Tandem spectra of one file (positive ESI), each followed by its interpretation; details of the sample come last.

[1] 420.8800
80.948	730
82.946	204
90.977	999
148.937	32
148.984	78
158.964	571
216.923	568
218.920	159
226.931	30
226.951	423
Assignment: Likely inorganic or metal-containing ion. Retention 465 s.

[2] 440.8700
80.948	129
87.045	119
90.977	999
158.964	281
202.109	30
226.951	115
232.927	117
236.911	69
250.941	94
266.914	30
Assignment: Likely inorganic or metal-containing ion. Retention 467 s.

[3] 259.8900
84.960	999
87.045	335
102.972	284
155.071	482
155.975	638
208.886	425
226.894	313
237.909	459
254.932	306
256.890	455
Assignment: Likely inorganic or metal-containing ion. Retention 470 s.

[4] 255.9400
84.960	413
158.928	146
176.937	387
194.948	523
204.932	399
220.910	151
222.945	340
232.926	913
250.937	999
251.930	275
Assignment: Likely inorganic or metal-containing ion. Retention 472 s.

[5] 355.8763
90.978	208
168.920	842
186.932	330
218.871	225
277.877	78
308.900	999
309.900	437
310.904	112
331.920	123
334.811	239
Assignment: Likely inorganic or metal-containing ion. Retention 474 s.

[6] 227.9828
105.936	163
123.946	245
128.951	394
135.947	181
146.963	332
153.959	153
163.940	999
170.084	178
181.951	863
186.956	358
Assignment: Likely inorganic or metal-containing ion. Retention 484 s.

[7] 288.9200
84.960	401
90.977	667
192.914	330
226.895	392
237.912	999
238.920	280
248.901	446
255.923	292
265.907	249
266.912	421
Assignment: Likely inorganic or metal-containing ion. Retention 485 s.

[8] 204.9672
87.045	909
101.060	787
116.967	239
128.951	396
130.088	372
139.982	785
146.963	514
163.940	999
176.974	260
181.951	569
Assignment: Likely inorganic or metal-containing ion. Retention 487 s.

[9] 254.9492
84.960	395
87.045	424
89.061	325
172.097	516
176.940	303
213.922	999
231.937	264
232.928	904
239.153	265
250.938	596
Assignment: Likely inorganic or metal-containing ion. Retention 490 s.

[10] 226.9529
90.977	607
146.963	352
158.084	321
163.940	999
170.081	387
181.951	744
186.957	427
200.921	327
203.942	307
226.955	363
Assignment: Likely inorganic or metal-containing ion. Retention 495 s.

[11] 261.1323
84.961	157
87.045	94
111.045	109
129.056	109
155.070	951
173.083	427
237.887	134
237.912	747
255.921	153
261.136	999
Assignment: Small ions: 87.045 C4H7O2+. Retention 500 s.

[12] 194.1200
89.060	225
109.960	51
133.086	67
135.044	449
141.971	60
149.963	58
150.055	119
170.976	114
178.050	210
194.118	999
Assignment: Likely formula C11H15NO2 ([M+H]+, ion C11H16NO2+). Retention 504 s.
Fragment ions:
- 194.118: C11H16NO2+ precursor
- 150.055: C8H8NO2+ loss of C3H8
- 135.044: C8H7O2+ loss of C3H9N

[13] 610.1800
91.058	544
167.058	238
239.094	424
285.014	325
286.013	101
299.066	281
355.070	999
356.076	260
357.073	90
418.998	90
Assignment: Likely siloxane background ion. Retention 507 s.

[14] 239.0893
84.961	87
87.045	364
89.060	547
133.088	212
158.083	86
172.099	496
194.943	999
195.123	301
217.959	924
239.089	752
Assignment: Small ions: 89.060 C4H9O2+, 87.045 C4H7O2+. Retention 510 s.

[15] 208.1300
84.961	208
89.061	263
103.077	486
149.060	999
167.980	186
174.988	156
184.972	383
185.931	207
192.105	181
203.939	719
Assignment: Unassigned. Retention 523 s.

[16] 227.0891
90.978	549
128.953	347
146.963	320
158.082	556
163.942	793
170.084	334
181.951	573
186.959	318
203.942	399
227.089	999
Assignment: No confident match or formula. Retention 528 s.

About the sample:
Acquired on: Q-Exactive
Run type: blank
Method: Q-Exactive LC-MS/MS
Study: 3D-Maize I
